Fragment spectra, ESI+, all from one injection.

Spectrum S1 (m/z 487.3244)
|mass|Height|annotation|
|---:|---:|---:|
|86.0602|31|C4H8NO+|
|112.0869|4|C5H10N3+|
|113.0710|10|C5H9N2O+|
|114.0550|4|C5H8NO2+|
|115.0866|3|C5H11N2O+|
|116.0706|8|C5H10NO2+|
|130.0975|3|C5H12N3O+|
|131.0815|9|C5H11N2O2+|
|158.0924|11|C6H12N3O2+|
|159.0766|2|C6H11N2O3+|
|175.1190|43|C6H15N4O2+|
|285.2168|3|C15H29N2O3+|
|313.2115|6|C16H29N2O4+|
|487.3239|100|precursor|
Result: Tentative composition C22H43N6O6+. (p = 0.65). Elutes at 3.5 min.

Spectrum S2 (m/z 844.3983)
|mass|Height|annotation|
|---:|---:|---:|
|91.0543|4|C7H7+|
|96.0557|8|C4H6N3+|
|117.0701|6|C9H9+|
|120.0808|4|C8H10N+|
|134.0964|44|C9H12N+|
|146.0600|13|C9H8NO+|
|171.0760|4|C7H11N2O3+|
|181.0608|5|C8H9N2O3+|
|219.1134|4|C12H15N2O2+|
|228.0981|6||
|229.0969|3|C13H13N2O2+|
|279.1499|4|C18H19N2O+|
|295.1797|5|C19H23N2O+|
|307.1446|5|C19H19N2O2+|
|321.1587|8||
|738.3574|4||
|826.3858|7|C42H52N9O9+|
|844.3979|100|precursor|
Result: Tentative composition C42H54N9O10+. (p = 0.60). Elutes at 3.5 min.

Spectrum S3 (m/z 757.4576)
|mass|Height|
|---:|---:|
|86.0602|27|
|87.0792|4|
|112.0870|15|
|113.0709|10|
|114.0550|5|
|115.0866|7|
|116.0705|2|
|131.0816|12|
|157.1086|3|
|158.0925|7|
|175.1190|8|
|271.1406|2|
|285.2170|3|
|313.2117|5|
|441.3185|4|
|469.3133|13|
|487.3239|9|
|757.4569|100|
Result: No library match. No confident formula. Small ions: 131.0816 C5H11N2O2+, 116.0705 C5H10NO2+, 115.0866 C5H11N2O+, 114.0550 C5H8NO2+, 113.0709 C5H9N2O+, 86.0602 C4H8NO+. Elutes at 3.4 min.

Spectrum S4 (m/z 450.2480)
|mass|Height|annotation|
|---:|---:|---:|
|81.0701|30|C6H9+|
|86.0966|73|C5H12N+|
|95.0855|30|C7H11+|
|120.0811|28|C8H10N+|
|143.1180|21||
|149.0235|28|C8H5O3+|
|159.0442|97|C10H7O2+|
|163.1482|31|C12H19+|
|174.0550|65|C10H8NO2+|
|202.0866|42|C12H12NO2+|
|228.0660|27|C13H10NO3+|
|291.1725|22||
|291.2068|33||
|327.1952|28|C21H27O3+|
|370.2386|51|C23H32NO3+|
|388.2478|57|C23H34NO4+|
|396.2173|100|C24H30NO4+|
|414.2283|46|C24H32NO5+|
Result: Tentative composition C24H36NO7+. (p = 0.84). Elutes at 3.4 min.

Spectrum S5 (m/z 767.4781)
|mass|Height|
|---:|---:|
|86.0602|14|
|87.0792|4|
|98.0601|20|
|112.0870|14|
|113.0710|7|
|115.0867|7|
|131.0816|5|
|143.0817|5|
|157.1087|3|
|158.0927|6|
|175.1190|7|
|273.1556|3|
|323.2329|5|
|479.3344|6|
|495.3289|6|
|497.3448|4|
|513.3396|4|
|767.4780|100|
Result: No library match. No confident formula. Small ions: 143.0817 C6H11N2O2+, 131.0816 C5H11N2O2+, 115.0867 C5H11N2O+, 113.0710 C5H9N2O+, 86.0602 C4H8NO+. Elutes at 3.6 min.

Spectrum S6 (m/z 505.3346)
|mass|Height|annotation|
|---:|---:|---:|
|86.0966|100|C5H12N+|
|120.0809|15|C8H10N+|
|166.0865|8|C9H12NO2+|
|199.1806|41|C11H23N2O+|
|227.1757|33|C12H23N2O2+|
|233.1652|10|C14H21N2O+|
|245.1860|4|C12H25N2O3+|
|261.1595|8|C15H21N2O2+|
|279.1700|31|C15H23N2O3+|
|340.2597|5|C18H34N3O3+|
|505.3358|12|precursor|
Result: Tentatively CC(C)CC(N)C(=O)NC(CC(C)C)C(=O)NC(CC(C)C)C(=O)NC(Cc1ccccc1)C(=O)O or a related isomer (C27H44N4O5, [M+H]+). Class: Polypeptides. (p = 0.52). Elutes at 3.3 min.
Candidates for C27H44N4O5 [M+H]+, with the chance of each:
- 16% CC(C)CC(N)C(=O)NC(CC(C)C)C(=O)NC(CC(C)C)C(=O)NC(Cc1ccccc1)C(=O)O
- 6% CCC(C)C(N)C(=O)NC(C(=O)NC(C(=O)NC(Cc1ccccc1)C(=O)O)C(C)CC)C(C)CC
- 78% not listed

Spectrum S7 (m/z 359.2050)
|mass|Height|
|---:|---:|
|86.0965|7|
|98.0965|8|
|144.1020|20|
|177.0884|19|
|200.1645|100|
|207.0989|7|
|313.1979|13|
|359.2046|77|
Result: Ion formula C16H32NaO7+; adduct and structure open. Another ion of the same compound would help confirm this. Much of the strong signal is not assigned to this ion. Elutes at 3.5 min.

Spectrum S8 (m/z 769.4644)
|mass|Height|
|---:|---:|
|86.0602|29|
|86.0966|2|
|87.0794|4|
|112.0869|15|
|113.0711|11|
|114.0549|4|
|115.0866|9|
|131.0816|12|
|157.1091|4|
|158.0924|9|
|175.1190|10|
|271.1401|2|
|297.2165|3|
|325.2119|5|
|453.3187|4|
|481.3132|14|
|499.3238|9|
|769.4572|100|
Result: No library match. No confident formula. Small ions: 131.0816 C5H11N2O2+, 115.0866 C5H11N2O+, 114.0549 C5H8NO2+, 113.0711 C5H9N2O+, 86.0966 C5H12N+, 86.0602 C4H8NO+. Elutes at 3.4 min.

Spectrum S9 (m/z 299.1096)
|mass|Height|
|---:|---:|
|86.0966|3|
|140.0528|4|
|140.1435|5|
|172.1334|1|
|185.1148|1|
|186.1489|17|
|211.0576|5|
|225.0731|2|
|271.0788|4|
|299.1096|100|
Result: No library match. No confident formula. Mass differences fit C2H4 to 271.0788. Small ions: 86.0966 C5H12N+. Elutes at 3.4 min.

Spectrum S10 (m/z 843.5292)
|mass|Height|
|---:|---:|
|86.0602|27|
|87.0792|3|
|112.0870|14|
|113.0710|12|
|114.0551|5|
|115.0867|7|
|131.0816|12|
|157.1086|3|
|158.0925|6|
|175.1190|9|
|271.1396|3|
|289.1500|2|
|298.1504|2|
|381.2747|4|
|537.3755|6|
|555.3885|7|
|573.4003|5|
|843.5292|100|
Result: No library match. No confident formula. Small ions: 131.0816 C5H11N2O2+, 115.0867 C5H11N2O+, 114.0551 C5H8NO2+, 113.0710 C5H9N2O+, 86.0602 C4H8NO+. Elutes at 3.4 min.

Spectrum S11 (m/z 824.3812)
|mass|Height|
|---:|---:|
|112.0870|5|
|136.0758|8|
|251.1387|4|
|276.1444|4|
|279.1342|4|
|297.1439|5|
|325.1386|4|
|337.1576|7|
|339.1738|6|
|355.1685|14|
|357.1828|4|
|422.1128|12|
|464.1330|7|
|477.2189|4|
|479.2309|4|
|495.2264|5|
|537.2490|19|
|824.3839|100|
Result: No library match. No confident formula. Elutes at 3.5 min.

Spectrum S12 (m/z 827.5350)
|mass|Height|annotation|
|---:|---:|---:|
|86.0602|16|C4H8NO+|
|86.0966|3|C5H12N+|
|87.0792|4||
|98.0601|21|C5H8NO+|
|112.0870|14|C5H10N3+|
|113.0709|8|C5H9N2O+|
|115.0866|8|C5H11N2O+|
|131.0815|6|C5H11N2O2+|
|143.0815|5|C6H11N2O2+|
|157.1084|4|C6H13N4O+|
|158.0925|7|C6H12N3O2+|
|175.1190|9|C6H15N4O2+|
|365.2824|3||
|539.3985|4||
|555.3843|5||
|557.4078|4||
|573.3954|4||
|827.5333|100|precursor|
Result: Likely formula C38H70N10O10 ([M+H]+, ion C38H71N10O10+). (p = 0.86). Elutes at 3.5 min.

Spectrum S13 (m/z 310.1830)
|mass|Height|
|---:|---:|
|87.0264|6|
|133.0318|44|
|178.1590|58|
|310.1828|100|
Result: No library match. Ranked ion formulas (unconfirmed): C17H28NO2S+ (score 0.85, explains 100%). Top candidate: [M+H]+ of C17H27NO2S. Under C17H28NO2S+: main product ions: 178.1590 C12H20N+, 133.0318 C5H9O2S+, 87.0264 C4H7S+. Elutes at 3.4 min.

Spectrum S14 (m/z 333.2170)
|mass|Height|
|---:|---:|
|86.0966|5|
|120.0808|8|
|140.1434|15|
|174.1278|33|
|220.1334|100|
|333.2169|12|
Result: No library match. Ranked ion formulas (unconfirmed): C19H29N2O3+ (score 0.89, explains 96%). Top candidate: [M+H]+ of C19H28N2O3. Under C19H29N2O3+: peaks explained: 220.1334 C13H18NO2+, 174.1278 C12H16N+, 140.1434 C9H18N+, 120.0808 C8H10N+, 86.0966 C5H12N+. Elutes at 3.4 min.

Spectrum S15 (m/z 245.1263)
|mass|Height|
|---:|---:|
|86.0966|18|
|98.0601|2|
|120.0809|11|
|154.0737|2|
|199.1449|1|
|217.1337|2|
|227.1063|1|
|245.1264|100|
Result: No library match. No confident formula. Small ions: 120.0809 C8H10N+, 86.0966 C5H12N+. Elutes at 3.4 min.

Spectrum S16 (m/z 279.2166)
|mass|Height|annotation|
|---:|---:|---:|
|87.0806|100|C5H11O+|
|145.1225|27|C8H17O2+|
|149.0236|11||
|279.2151|25|precursor|
Result: Tentative composition C14H31O5+. Another ion of the same compound would help confirm this. (p = 0.68). Elutes at 3.3 min.

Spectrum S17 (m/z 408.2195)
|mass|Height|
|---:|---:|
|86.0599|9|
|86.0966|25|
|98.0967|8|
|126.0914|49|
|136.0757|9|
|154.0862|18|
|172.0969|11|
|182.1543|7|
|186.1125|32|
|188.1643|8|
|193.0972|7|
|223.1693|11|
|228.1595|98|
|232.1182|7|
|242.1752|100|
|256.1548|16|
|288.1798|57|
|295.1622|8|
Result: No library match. No confident formula. Small ions: 98.0967 C6H12N+, 86.0966 C5H12N+, 86.0599 C4H8NO+. Elutes at 3.5 min.

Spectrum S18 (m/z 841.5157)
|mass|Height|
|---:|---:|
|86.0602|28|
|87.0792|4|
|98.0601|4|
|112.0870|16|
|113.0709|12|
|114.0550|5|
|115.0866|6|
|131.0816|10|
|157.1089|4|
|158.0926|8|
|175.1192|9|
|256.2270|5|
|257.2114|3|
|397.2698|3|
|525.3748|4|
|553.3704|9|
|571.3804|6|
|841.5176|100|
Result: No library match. No confident formula. Small ions: 131.0816 C5H11N2O2+, 115.0866 C5H11N2O+, 114.0550 C5H8NO2+, 113.0709 C5H9N2O+, 86.0602 C4H8NO+. Elutes at 3.6 min.

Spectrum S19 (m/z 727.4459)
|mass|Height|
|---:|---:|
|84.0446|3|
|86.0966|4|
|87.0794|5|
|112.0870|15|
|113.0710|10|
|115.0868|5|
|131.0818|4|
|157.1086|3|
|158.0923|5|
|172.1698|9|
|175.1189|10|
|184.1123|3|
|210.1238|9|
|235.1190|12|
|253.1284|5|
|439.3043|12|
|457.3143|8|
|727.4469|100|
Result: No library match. No confident formula. Small ions: 158.0923 C6H12N3O2+, 115.0868 C5H11N2O+, 113.0710 C5H9N2O+, 86.0966 C5H12N+, 84.0446 C4H6NO+. Elutes at 3.4 min.

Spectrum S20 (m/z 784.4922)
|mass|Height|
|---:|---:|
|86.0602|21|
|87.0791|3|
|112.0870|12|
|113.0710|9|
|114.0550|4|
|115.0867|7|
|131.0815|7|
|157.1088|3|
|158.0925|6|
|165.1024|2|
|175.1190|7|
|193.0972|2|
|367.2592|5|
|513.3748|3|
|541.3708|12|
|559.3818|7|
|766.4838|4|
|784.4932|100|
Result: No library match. No confident formula. Mass differences fit H2O to 766.4838. Small ions: 131.0815 C5H11N2O2+, 115.0867 C5H11N2O+, 114.0550 C5H8NO2+, 113.0710 C5H9N2O+, 86.0602 C4H8NO+. Elutes at 3.3 min.

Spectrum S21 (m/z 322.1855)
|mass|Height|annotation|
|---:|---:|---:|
|81.0701|32|C6H9+|
|83.0857|20|C6H11+|
|86.0602|100||
|93.0699|23|C7H9+|
|95.0857|23|C7H11+|
|107.0856|23|C8H11+|
|112.0871|28||
|113.0709|33||
|114.0550|29||
|121.1013|31|C9H13+|
|131.0815|46||
|157.0498|44|C7H9O4+|
|157.1087|30||
|163.1483|22|C12H19+|
|175.1189|34||
|298.1503|33||
|305.1927|22||
|315.1774|37||
Result: Tentative composition C14H28NO7+. This scan alone may not settle the call. (p = 0.89). Elutes at 3.5 min.

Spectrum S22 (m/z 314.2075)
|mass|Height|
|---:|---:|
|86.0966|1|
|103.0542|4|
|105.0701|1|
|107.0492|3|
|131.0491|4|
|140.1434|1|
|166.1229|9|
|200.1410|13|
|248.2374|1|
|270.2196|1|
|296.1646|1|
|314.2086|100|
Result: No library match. Ranked ion formulas (unconfirmed): C15H28N3O4+ (score 0.52, explains 83%). Top candidate: [M+H]+ of C15H27N3O4. Under C15H28N3O4+: assigned ions: 166.1229 C10H16NO+, 140.1434 C9H18N+, 131.0491 C9H7O+, 107.0492 C7H7O+, 105.0701 C8H9+, 103.0542 C8H7+, 86.0966 C5H12N+. Elutes at 3.6 min.

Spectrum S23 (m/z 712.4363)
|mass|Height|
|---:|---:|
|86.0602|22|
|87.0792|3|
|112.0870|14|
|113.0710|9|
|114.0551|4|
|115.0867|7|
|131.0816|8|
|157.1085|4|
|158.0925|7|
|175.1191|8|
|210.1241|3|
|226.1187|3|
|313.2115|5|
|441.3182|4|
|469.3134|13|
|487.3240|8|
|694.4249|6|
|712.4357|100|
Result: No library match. No confident formula. Mass differences fit H2O to 694.4249. Small ions: 131.0816 C5H11N2O2+, 115.0867 C5H11N2O+, 114.0551 C5H8NO2+, 113.0710 C5H9N2O+, 86.0602 C4H8NO+. Elutes at 3.4 min.

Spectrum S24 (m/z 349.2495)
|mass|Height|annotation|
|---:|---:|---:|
|86.0966|2|C5H12N+|
|178.1591|31|C12H20N+|
|303.2425|11|C19H31N2O+|
|349.2490|100|precursor|
Result: Tentatively CCC(C)C(NCC(=O)Nc1c(C(C)C)cccc1C(C)C)C(=O)O or a related isomer (C20H32N2O3, [M+H]+). Class: Carboxylic acids and derivatives. (p = 0.50). Elutes at 3.3 min.
Candidates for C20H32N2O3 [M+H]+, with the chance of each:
- 37% CCC(C)C(NCC(=O)Nc1c(C(C)C)cccc1C(C)C)C(=O)O
- 4% CC(C)CC(NCC(=O)Nc1c(C(C)C)cccc1C(C)C)C(=O)O (in silico)
- 59% not listed

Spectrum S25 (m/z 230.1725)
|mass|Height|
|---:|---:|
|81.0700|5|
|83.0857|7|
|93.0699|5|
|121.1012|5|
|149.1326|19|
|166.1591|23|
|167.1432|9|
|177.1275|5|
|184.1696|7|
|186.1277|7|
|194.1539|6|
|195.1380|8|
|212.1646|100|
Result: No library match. No confident formula. Elutes at 3.4 min.

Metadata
Sample origin: Amycolatopsis
Acquired on: Q-Exactive
Study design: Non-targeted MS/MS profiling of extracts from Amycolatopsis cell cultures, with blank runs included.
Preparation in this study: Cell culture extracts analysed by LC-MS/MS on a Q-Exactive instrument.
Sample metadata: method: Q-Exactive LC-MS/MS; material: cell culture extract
Title: Amycolatopsis Extracts
Keywords: Amycolatopsis, LC-MS/MS, extracts
MassIVE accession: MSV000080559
